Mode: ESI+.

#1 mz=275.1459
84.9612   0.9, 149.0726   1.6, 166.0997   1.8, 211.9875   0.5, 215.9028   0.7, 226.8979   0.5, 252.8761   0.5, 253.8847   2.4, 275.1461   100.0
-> The ion is C11H24NaO6+. This ion alone may not settle the call. Elutes at 1.7 min.

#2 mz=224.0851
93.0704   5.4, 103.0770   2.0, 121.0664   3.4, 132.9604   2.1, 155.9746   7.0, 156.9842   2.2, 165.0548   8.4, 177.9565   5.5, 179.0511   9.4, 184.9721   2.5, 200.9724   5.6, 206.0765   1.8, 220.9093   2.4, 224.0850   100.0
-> Fragments with one fitting formula: 93.0704 C7H9+. Formula: undetermined. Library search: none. Elutes at 1.7 min.

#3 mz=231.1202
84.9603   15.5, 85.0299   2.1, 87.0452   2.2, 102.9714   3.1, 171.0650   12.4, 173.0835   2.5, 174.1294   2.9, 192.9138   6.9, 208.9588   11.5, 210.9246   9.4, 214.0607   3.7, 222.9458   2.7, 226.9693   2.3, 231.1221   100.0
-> The ion is C9H20NaO5+. This ion alone may not settle the call. Elutes at 1.7 min.

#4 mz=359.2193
103.0401   2.8, 123.0918   100.0 [C7H11N2+], 124.0967   7.2, 149.0709   22.2 [C8H9N2O+], 150.0760   3.1, 166.0999   9.7, 167.1177   20.2 [C9H15N2O+ loss of C9H12N4O], 168.1224   3.1, 193.0990   3.6, 237.1262   2.9, 271.1596   8.1, 314.1611   28.8 [C16H20N5O2+ loss of C2H7N], 315.1664   2.1, 359.2144   10.5
-> Tentative composition C18H27N6O2+. Elutes at 1.7 min.

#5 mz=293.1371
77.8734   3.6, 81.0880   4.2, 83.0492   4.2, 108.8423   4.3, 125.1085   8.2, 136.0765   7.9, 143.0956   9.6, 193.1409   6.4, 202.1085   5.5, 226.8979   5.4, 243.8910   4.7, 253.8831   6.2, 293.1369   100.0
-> Tentative composition C15H18N4NaO+. This ion alone may not settle the call. Elutes at 1.7 min.

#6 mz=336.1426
145.0734   1.7 [C7H10N2Na+ loss of C9H9N3O2], 188.0820   1.5 [C10H10N3O+ loss of C6H9N2NaO], 214.0583   10.5 [C9H9N3NaO2+ loss of C7H10N2], 215.0620   1.5, 291.1112   1.1, 293.1428   0.8, 319.1161   3.1, 320.1227   0.6, 336.1426   100.0 [C16H19N5NaO2+ (precursor)]
-> Likely formula C16H19N5O2 ([M+Na]+, ion C16H19N5NaO2+). Elutes at 1.7 min.

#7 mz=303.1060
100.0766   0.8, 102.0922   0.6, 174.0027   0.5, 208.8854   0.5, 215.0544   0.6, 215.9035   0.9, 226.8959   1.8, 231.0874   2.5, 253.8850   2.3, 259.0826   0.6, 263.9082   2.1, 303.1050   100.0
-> Tentative composition C11H20NaO8+. A better scan would help confirm this. Elutes at 1.7 min.

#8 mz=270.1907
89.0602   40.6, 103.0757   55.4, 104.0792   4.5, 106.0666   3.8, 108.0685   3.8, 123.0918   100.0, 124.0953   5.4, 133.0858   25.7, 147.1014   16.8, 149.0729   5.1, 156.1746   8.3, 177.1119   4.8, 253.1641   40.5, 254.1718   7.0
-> The ion is C11H28NO6+. Elutes at 1.7 min.

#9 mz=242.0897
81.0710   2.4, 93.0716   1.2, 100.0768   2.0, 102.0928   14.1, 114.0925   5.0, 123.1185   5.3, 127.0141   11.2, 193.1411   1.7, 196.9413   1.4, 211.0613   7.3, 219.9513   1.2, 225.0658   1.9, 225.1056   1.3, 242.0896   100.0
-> The ion is C11H13N3NaO2+. This ion alone may not settle the call. Elutes at 1.8 min.

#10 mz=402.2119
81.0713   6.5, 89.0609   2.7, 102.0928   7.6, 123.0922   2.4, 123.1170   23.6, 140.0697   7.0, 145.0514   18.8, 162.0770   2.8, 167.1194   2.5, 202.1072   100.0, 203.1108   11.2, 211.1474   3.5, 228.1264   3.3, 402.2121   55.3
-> Fragments with one fitting formula: 145.0514 C7H5N4+, 123.1170 C9H15+. Formula: undetermined. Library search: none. Elutes at 1.8 min.

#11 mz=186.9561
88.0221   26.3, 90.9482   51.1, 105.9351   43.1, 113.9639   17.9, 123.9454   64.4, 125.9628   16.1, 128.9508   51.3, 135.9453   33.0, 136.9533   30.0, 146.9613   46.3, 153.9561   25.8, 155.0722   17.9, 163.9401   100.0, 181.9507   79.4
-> Reads as inorganic or metal-containing ion. Elutes at 1.8 min.

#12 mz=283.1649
89.0612   14.9, 103.0406   8.2, 103.0758   13.5 [C5H11O2+ loss of C9H12N2O2], 117.0928   8.8, 124.0775   6.7, 133.0862   10.4, 147.1034   6.1, 149.0709   100.0 [C8H9N2O+ loss of C6H14O3], 150.0747   9.3, 167.0814   48.8 [C8H11N2O2+ loss of C6H12O2], 168.0873   5.8, 207.1127   42.0 [C11H15N2O2+ loss of C3H8O2], 208.1190   6.0, 239.1484   6.8
-> Tentative composition C14H23N2O4+. Elutes at 1.8 min.

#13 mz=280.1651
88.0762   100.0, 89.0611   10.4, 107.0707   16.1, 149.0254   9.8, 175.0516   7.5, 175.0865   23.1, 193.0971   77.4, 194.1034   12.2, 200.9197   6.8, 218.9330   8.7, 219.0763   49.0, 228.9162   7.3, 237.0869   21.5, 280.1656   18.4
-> Fragments with one fitting formula: 107.0707 C4H11O3+, 88.0762 C4H10NO+. Ranked ion formulas (unconfirmed): C14H22N3O3+ 0.17. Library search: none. Elutes at 1.8 min.

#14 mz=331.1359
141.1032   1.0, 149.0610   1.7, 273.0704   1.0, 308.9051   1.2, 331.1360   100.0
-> Tentative composition C13H24NaO8+. This ion alone may not settle the call. Elutes at 1.8 min.

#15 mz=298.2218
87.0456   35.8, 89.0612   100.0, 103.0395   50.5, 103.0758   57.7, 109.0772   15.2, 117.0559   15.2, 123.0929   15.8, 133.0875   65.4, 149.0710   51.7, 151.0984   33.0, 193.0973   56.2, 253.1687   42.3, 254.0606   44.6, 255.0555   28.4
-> Tentative composition C13H32NO6+. A better scan would help confirm this. Some main peaks are unassigned, so the spectrum may be mixed. Elutes at 1.8 min.

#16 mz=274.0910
119.0031   4.7, 125.1090   15.2, 149.0730   4.4, 163.0275   19.5, 166.0992   2.5, 181.0411   7.0, 188.0792   46.5, 214.0584   57.0 [C9H9N3NaO2+ loss of CH4N2O], 215.0645   5.9, 231.0848   36.8, 232.0924   4.6, 257.0639   50.6, 258.0711   4.9, 274.0910   100.0 [C10H13N5NaO3+ (precursor)]
-> Tentative composition C10H13N5NaO3+. Elutes at 1.9 min.

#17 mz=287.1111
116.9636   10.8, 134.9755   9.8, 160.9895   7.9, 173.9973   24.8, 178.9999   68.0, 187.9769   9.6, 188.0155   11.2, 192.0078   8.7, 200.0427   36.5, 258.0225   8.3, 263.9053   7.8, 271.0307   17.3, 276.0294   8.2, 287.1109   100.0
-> Tentative composition C12H16N4NaO3+. This ion alone may not settle the call. Elutes at 1.9 min.

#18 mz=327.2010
87.0453   4.0, 89.0602   100.0 [C4H9O2+ (piece *CCOCCO)], 90.0644   5.9, 99.0443   6.2 [C5H7O2+], 133.0859   61.8, 134.0906   4.5, 149.0730   5.9, 167.0816   6.5, 177.1118   13.0 [C8H17O4+ (piece *CCOCCOCCOCCO)], 207.1160   4.0, 283.1709   2.2, 288.0323   2.0, 327.2001   8.6 [C14H31O8+ (precursor)]
-> [M+H]+ of C14H30O8, probably heptaethylene glycol, OCCOCCOCCOCCOCCOCCOCCO. Elutes at 1.9 min.
Chance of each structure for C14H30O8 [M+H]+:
- heptaethylene glycol, OCCOCCOCCOCCOCCOCCOCCO (82%)
- other (18%)

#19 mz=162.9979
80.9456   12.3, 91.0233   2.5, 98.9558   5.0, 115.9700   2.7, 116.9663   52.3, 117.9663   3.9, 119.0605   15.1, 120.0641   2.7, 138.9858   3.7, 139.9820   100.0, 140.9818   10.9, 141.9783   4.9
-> Reads as inorganic or metal-containing ion. Elutes at 1.9 min.

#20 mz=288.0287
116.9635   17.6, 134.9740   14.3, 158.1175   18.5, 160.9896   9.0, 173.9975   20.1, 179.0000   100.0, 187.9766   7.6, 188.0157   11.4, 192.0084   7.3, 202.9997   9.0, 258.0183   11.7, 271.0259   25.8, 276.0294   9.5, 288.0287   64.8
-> Reads as iron adduct ion (FeC10H16O6+). Elutes at 1.9 min.

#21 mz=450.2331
83.0506   5.0, 111.0456   11.8, 127.0766   2.5, 129.0561   5.3, 155.0701   100.0, 156.0735   12.3, 173.0807   24.1 [C8H13O4+], 217.1069   20.9 [C10H17O5+], 389.1800   12.5, 433.2064   100.0 [C20H33O10+ loss of NH3], 434.2101   23.7, 435.2158   3.4
-> [M+NH4]+ of C20H32O10, probably 1,4,7,14,17,20-hexaoxacyclohexacosane-8,13,21,26-tetrone, O=C1CCCCC(=O)OCCOCCOC(=O)CCCCC(=O)OCCOCCO1. Elutes at 1.9 min.
Chance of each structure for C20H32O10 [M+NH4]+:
- 1,4,7,14,17,20-hexaoxacyclohexacosane-8,13,21,26-tetrone, O=C1CCCCC(=O)OCCOCCOC(=O)CCCCC(=O)OCCOCCO1 (74%)
- other (26%)

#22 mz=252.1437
89.0601   12.4 [C4H9O2+ loss of C6H13NO4], 101.0600   16.7 [C5H9O2+ loss of C5H13NO4], 111.0443   30.9 [C6H7O2+ loss of C4H15NO4], 129.0547   21.0 [C6H9O3+ loss of C4H13NO3], 149.0708   19.2, 155.0701   29.6, 173.0807   86.8 [C8H13O4+ loss of C2H9NO2], 174.0840   9.6, 192.0765   68.8, 209.1029   9.3 [C8H17O6+ loss of C2H5N], 217.1068   100.0 [C10H17O5+ loss of H2O + NH3], 218.0557   16.7, 218.1103   13.0, 235.0822   40.8
-> [M+NH4]+ of C10H18O6; a weak lead is 6-[2-(2-hydroxyethoxy)ethoxy]-6-oxohexanoic acid, O=C(O)CCCCC(=O)OCCOCCO or something close to it. Elutes at 1.9 min.
Chance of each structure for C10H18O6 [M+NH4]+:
- 6-[2-(2-hydroxyethoxy)ethoxy]-6-oxohexanoic acid, O=C(O)CCCCC(=O)OCCOCCO (41%)
- bis(2-hydroxyethyl) hexanedioate, O=C(CCCCC(=O)OCCO)OCCO (22%)
- bis(2-hydroxyethyl) 3-methylpentanedioate, CC(CC(=O)OCCO)CC(=O)OCCO (4%)
- other (33%)

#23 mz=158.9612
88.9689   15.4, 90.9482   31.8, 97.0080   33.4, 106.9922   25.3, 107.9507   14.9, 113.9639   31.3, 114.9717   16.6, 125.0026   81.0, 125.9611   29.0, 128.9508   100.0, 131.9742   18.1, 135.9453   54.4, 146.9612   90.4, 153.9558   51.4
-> Reads as inorganic or metal-containing ion. Elutes at 1.9 min.

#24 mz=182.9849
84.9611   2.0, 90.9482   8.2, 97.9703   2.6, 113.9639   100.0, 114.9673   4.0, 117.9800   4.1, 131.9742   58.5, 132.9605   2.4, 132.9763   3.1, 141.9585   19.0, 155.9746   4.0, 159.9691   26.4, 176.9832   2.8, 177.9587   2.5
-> Reads as inorganic or metal-containing ion. Elutes at 1.9 min.

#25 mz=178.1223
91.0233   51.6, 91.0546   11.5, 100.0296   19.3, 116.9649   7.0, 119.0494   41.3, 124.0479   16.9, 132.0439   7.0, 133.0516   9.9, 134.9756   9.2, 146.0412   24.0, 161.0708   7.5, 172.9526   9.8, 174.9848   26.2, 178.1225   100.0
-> The ion is C11H16NO+. A better scan would help confirm this. Elutes at 1.9 min.

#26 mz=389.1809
83.0505   6.0, 89.0610   2.8, 111.0456   12.4, 127.0768   4.9, 129.0562   3.7, 140.0700   6.5, 149.0233   100.0 [C8H5O3+], 155.0701   74.1, 156.0759   6.3, 167.0340   12.2 [C8H7O4+], 173.0808   26.1 [C8H13O4+], 217.1068   12.6 [C10H17O5+ loss of C8H12O4], 345.1607   4.0, 389.1808   36.0 [C18H29O9+ (precursor)]
-> [M+H]+ of C18H28O9; best candidate, uncertain: 1,4,7,14,17-pentaoxacyclotricosane-8,13,18,23-tetrone, O=C1CCCCC(=O)OCCOC(=O)CCCCC(=O)OCCOCCO1. Elutes at 2.0 min.
Chance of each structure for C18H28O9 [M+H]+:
- 1,4,7,14,17-pentaoxacyclotricosane-8,13,18,23-tetrone, O=C1CCCCC(=O)OCCOC(=O)CCCCC(=O)OCCOCCO1 (64%)
- other (36%)

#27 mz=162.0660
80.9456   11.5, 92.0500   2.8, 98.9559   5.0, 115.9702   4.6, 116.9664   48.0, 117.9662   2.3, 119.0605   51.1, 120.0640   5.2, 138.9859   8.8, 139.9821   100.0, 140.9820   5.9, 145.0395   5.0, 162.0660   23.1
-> Likely formula C8H7N3O ([M+H]+, ion C8H8N3O+). Some main peaks are unassigned, so the spectrum may be mixed. Elutes at 2.0 min.

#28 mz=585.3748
84.0813   9.8 [C5H10N+], 102.0917   100.0 [C5H12NO+], 103.0962   4.3, 123.1169   16.2 [C9H15+], 128.1086   5.7, 145.0494   6.9 [C6H9O4+], 184.1718   5.2, 202.1073   36.3 [C9H16NO4+], 203.1143   3.9, 284.1856   13.8 [C15H26NO4+], 302.2012   4.8, 385.2696   8.6 [C20H37N2O5+], 467.3577   4.1, 585.3741   82.1 [C30H53N2O9+ (precursor)]
-> Tentative composition C30H53N2O9+. Elutes at 2.0 min.
Chance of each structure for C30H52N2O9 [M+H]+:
- CC1(C)CC(OC(=O)CCC(=O)OC2CC(C)(C)N(CCOC(=O)CCC(=O)O)C(C)(C)C2)CC(C)(C)N1CCO (in silico) (10%)
- other (90%)

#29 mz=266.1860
75.1011   12.4, 83.0860   34.9 [C6H11+ loss of C8H13N3O2], 89.0610   8.7, 100.0761   22.6 [C5H10NO+ loss of C9H14N2O], 149.0728   45.2, 151.0879   4.2 [C8H11N2O+ loss of C6H13NO], 167.0813   100.0 [C8H11N2O2+ loss of C6H13N], 175.0893   11.3, 193.1001   34.4, 222.1621   6.7, 234.9040   4.6, 237.9128   3.8, 244.8866   18.6, 266.1864   46.2 [C14H24N3O2+ (precursor)]
-> Tentative composition C14H24N3O2+. This ion alone may not settle the call. Elutes at 2.0 min.

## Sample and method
Species: Homo sapiens
Mass spectrometer: Q Exactive
Preparation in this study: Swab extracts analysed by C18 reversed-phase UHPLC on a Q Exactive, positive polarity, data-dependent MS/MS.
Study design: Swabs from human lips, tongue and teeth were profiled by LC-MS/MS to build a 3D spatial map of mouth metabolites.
Method: C18 RP-UHPLC, Q Exactive, positive mode
Material: mouth swab
Dataset: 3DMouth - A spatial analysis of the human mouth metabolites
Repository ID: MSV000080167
